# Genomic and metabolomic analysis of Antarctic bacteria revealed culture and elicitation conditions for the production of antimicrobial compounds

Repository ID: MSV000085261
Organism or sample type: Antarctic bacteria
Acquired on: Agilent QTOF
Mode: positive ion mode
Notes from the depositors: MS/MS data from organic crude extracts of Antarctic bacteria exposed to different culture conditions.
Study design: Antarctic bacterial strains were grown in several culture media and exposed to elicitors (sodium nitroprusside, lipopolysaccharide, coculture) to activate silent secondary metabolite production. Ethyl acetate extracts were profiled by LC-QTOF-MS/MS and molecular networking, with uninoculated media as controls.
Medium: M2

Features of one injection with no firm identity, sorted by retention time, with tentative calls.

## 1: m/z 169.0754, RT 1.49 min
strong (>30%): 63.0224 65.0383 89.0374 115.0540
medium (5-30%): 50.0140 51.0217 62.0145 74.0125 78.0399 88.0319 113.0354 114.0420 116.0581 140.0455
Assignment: [M+H]+ of C11H8N2; best candidate, uncertain: Norharman, c1ccc2c(c1)[nH]c1cnccc12. (p = 0.52).
Peaks:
- 51.0217 C4H3+
- 63.0224 C5H3+
- 65.0383 C5H5+
- 89.0374 C7H5+ (C4H4N2 lost)
- 115.0540 C9H7+ (C2H2N2 lost)
Ranked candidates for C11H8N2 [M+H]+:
- Norharman, c1ccc2c(c1)[nH]c1cnccc12 52%
- C1=Cc2c[nH]c3cccc(c23)C=N1 4%
- none of these 44%

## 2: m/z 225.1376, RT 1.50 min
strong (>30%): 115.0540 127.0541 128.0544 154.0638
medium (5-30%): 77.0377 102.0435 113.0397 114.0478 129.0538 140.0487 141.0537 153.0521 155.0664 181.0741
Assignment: Ion C15H17N2+, likely [M+H]+ of C15H16N2; structure open. (p = 0.83).
Peaks:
- 77.0377 C6H5+
- 113.0397 C9H5+
- 115.0540 C9H7+
- 127.0541 C10H7+ (C5H10N2 lost)
- 140.0487 C10H6N+ (C5H11N lost)
- 154.0638 C11H8N+ (C4H9N lost)
- 181.0741 C12H9N2+ (C3H8 lost)
Ranked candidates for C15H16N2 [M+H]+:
- 1-butyl-9H-pyrido[3,4-b]indole, CCCCc1nccc2c1[nH]c1ccccc12 23%
- 1-(2-methylpropyl)-9H-pyrido[3,4-b]indole, CC(C)Cc1nccc2c1[nH]c1ccccc12 17%
- none of these 60%

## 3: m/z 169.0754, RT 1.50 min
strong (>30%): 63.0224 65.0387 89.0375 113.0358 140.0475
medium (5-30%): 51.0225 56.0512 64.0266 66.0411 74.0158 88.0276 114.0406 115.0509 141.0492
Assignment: Ion C11H9N2+, likely [M+H]+ of C11H8N2; structure open. This scan alone may not settle the call. (p = 0.93).
Peaks:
- 51.0225 C4H3+
- 63.0224 C5H3+
- 65.0387 C5H5+
- 89.0375 C7H5+ (C4H4N2 lost)
- 140.0475 C10H6N+ (CH3N lost)
Ranked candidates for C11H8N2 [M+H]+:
- Norharman, c1ccc2c(c1)[nH]c1cnccc12 18%
- C1=Cc2c[nH]c3cccc(c23)C=N1 7%
- none of these 75%

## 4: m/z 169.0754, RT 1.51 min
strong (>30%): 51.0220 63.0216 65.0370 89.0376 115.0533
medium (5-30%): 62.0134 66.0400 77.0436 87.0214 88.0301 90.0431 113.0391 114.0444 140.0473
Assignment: [M+H]+ of C11H8N2; best candidate, uncertain: Norharman, c1ccc2c(c1)[nH]c1cnccc12. (p = 0.53).
Peaks:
- 51.0220 C4H3+
- 63.0216 C5H3+
- 65.0370 C5H5+
- 89.0376 C7H5+ (C4H4N2 lost)
- 113.0391 C9H5+ (C2H4N2 lost)
- 115.0533 C9H7+ (C2H2N2 lost)
Ranked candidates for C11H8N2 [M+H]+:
- Norharman, c1ccc2c(c1)[nH]c1cnccc12 53%
- C1=Cc2c[nH]c3cccc(c23)C=N1 4%
- none of these 43%

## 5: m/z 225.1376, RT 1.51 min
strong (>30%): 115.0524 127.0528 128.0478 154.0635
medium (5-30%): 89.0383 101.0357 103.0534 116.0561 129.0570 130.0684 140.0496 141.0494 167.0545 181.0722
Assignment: Ion C15H17N2+, likely [M+H]+ of C15H16N2; structure open. (p = 0.82).
Peaks:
- 89.0383 C7H5+
- 103.0534 C8H7+
- 115.0524 C9H7+
- 127.0528 C10H7+ (C5H10N2 lost)
- 128.0478 C9H6N+ (C6H11N lost)
- 140.0496 C10H6N+ (C5H11N lost)
- 154.0635 C11H8N+ (C4H9N lost)
Ranked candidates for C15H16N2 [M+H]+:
- 1-butyl-9H-pyrido[3,4-b]indole, CCCCc1nccc2c1[nH]c1ccccc12 23%
- 1-(2-methylpropyl)-9H-pyrido[3,4-b]indole, CC(C)Cc1nccc2c1[nH]c1ccccc12 17%
- none of these 60%

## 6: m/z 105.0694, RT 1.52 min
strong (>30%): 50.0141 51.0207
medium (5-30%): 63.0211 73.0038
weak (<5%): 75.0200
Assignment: Ion formula C8H9+; adduct and structure open. This scan alone may not settle the call. (p = 0.98)

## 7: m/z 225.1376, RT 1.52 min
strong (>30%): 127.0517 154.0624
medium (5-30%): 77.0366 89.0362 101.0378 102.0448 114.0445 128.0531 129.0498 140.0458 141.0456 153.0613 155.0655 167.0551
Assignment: Ion formula C15H17N2+; adduct and structure open. This scan alone may not settle the call. Some main peaks are unassigned, so the spectrum may be mixed.

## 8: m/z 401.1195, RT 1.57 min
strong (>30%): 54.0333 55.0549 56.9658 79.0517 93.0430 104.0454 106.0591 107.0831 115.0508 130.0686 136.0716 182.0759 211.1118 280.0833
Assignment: Fragments with one fitting formula: 55.0549 C4H7+, 54.0333 C3H4N+. No confident formula. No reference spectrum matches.

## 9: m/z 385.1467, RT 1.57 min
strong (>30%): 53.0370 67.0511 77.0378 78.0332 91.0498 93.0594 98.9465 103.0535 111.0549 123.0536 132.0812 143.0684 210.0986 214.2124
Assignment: Fragments with one fitting formula: 132.0812 C9H10N+. No confident formula. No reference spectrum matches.

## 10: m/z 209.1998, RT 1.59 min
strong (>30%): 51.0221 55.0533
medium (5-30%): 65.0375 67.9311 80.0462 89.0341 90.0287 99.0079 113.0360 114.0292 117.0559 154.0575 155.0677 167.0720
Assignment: Ion formula C13H25N2+; adduct and structure open. This scan alone may not settle the call. (p = 0.96).
Peaks:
- 51.0221 C4H3+
- 55.0533 C4H7+
- 65.0375 C5H5+
Ranked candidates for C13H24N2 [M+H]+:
- N,N'-dicyclohexylmethanimidamide, C(=NC1CCCCC1)NC1CCCCC1 13%
- none of these 87%

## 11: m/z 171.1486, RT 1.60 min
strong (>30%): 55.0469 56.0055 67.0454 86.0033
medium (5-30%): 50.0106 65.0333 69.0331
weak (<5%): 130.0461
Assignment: Ion formula C9H19N2O+; adduct and structure open. This scan alone may not settle the call. Some main peaks are unassigned, so the spectrum may be mixed.

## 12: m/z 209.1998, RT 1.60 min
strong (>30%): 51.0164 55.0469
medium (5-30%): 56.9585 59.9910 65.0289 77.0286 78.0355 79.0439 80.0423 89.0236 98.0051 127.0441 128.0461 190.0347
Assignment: Best ion formula, uncertain: C13H25N2+. This scan alone may not settle the call. Some main peaks are unassigned, so the spectrum may be mixed.

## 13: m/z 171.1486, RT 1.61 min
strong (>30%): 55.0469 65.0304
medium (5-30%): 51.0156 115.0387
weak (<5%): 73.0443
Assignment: Ion formula C9H19N2O+; adduct and structure open. This scan alone may not settle the call. Some main peaks are unassigned, so the spectrum may be mixed.

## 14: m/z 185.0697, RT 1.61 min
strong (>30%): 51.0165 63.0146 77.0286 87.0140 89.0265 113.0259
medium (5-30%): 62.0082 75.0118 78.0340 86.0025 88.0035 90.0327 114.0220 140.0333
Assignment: Ion formula C11H9N2O+; adduct and structure open. This scan alone may not settle the call. Some main peaks are unassigned, so the spectrum may be mixed.

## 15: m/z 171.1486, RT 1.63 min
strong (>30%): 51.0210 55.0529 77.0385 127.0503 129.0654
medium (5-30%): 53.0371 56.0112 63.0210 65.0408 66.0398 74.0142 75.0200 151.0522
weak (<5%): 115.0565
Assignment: Best ion formula, uncertain: C9H19N2O+. This scan alone may not settle the call. Some main peaks are unassigned, so the spectrum may be mixed.

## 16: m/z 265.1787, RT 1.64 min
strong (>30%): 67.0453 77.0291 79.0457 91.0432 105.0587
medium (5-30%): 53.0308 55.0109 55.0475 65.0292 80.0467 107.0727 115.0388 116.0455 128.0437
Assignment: Ion formula C16H25O3+; adduct and structure open. This scan alone may not settle the call. Some main peaks are unassigned, so the spectrum may be mixed.

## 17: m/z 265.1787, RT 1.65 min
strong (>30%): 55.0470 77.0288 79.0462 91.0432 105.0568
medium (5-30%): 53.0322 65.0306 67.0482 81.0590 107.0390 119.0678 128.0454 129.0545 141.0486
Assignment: Ion formula C16H25O3+; adduct and structure open. This scan alone may not settle the call. Some main peaks are unassigned, so the spectrum may be mixed.

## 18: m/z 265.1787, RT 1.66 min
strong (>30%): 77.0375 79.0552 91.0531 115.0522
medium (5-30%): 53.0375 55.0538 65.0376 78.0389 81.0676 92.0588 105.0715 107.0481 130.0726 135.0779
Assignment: Ion C16H25O3+, likely [M+H]+ of C16H24O3; structure open. (p = 0.84).
Peaks:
- 53.0375 C4H5+
- 55.0538 C4H7+
- 65.0376 C5H5+
- 77.0375 C6H5+
- 79.0552 C6H7+
- 91.0531 C7H7+
- 107.0481 C7H7O+
- 115.0522 C9H7+

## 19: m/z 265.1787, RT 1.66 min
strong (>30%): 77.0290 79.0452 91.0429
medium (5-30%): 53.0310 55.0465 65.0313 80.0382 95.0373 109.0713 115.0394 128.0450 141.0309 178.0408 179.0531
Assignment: Ion formula C16H25O3+; adduct and structure open. This scan alone may not settle the call. Some main peaks are unassigned, so the spectrum may be mixed.

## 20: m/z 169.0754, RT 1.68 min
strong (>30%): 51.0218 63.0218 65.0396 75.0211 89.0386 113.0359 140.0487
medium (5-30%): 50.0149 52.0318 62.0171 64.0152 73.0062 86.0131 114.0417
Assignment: [M+H]+ of C11H8N2; best candidate, uncertain: Norharman, c1ccc2c(c1)[nH]c1cnccc12. (p = 0.51).
Peaks:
- 51.0218 C4H3+
- 63.0218 C5H3+
- 65.0396 C5H5+
- 89.0386 C7H5+ (C4H4N2 lost)
- 140.0487 C10H6N+ (CH3N lost)
Ranked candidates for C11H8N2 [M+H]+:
- Norharman, c1ccc2c(c1)[nH]c1cnccc12 51%
- C1=Cc2c[nH]c3cccc(c23)C=N1 4%
- none of these 45%

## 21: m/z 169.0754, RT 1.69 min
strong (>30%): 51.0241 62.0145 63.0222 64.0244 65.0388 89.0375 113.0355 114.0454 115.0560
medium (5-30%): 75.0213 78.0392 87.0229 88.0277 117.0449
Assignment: [M+H]+ of C11H8N2; best candidate, uncertain: Norharman, c1ccc2c(c1)[nH]c1cnccc12. (p = 0.52).
Peaks:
- 51.0241 C4H3+
- 63.0222 C5H3+
- 65.0388 C5H5+
- 89.0375 C7H5+ (C4H4N2 lost)
- 117.0449 C7H5N2+ (C4H4 lost)
Ranked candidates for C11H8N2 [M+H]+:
- Norharman, c1ccc2c(c1)[nH]c1cnccc12 52%
- C1=Cc2c[nH]c3cccc(c23)C=N1 4%
- none of these 44%

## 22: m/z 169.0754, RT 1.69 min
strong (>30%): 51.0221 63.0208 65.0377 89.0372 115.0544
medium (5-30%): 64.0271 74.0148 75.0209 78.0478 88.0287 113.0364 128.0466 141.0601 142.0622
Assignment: Ion C11H9N2+, likely [M+H]+ of C11H8N2; structure open. This scan alone may not settle the call. (p = 0.93).
Peaks:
- 51.0221 C4H3+
- 65.0377 C5H5+
- 89.0372 C7H5+ (C4H4N2 lost)
- 115.0544 C9H7+ (C2H2N2 lost)
Ranked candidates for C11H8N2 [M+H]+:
- Norharman, c1ccc2c(c1)[nH]c1cnccc12 18%
- C1=Cc2c[nH]c3cccc(c23)C=N1 7%
- none of these 75%

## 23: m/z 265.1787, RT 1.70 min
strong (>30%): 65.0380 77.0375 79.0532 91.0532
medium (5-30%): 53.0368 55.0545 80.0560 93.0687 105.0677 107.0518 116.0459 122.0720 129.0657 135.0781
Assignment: Ion C16H25O3+, likely [M+H]+ of C16H24O3; structure open. (p = 0.82).
Peaks:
- 53.0368 C4H5+
- 55.0545 C4H7+
- 65.0380 C5H5+
- 77.0375 C6H5+
- 79.0532 C6H7+
- 91.0532 C7H7+
- 93.0687 C7H9+

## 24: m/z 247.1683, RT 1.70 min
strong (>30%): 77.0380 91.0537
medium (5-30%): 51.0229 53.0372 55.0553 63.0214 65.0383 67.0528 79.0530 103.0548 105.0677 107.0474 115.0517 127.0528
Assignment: Ion C16H23O2+, likely [M+H]+ of C16H22O2; structure open. (p = 0.84).
Peaks:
- 51.0229 C4H3+
- 53.0372 C4H5+
- 55.0553 C4H7+
- 63.0214 C5H3+
- 65.0383 C5H5+
- 67.0528 C5H7+
- 77.0380 C6H5+
- 79.0530 C6H7+
- 91.0537 C7H7+
- 103.0548 C8H7+
- 107.0474 C7H7O+
- 127.0528 C10H7+

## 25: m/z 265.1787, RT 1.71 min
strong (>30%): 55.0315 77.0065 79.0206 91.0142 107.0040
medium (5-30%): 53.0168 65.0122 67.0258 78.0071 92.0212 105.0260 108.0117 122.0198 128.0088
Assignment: Ion formula C16H25O3+; adduct and structure open. This scan alone may not settle the call. Some main peaks are unassigned, so the spectrum may be mixed.

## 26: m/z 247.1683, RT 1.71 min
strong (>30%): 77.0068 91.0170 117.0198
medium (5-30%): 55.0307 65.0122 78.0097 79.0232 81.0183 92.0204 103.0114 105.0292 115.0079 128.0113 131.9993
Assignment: Ion formula C16H23O2+; adduct and structure open. This scan alone may not settle the call. Some main peaks are unassigned, so the spectrum may be mixed.

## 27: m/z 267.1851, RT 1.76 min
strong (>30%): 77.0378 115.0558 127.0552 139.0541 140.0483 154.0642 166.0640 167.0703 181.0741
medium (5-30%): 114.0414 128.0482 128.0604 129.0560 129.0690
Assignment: Probably not a sample metabolite as such: calcium adduct ion, CaC14H29NO+. (p = 0.55)

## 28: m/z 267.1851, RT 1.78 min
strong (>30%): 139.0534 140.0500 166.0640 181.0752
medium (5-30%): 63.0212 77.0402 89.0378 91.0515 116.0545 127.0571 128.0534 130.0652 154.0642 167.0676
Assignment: Probably not a sample metabolite as such: calcium adduct ion, CaC14H29NO+. (p = 0.55)

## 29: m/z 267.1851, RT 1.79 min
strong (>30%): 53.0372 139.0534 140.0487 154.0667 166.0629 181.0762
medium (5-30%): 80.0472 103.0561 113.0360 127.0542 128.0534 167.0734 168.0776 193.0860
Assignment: Probably not a sample metabolite as such: calcium adduct ion, CaC14H29NO+. (p = 0.55)
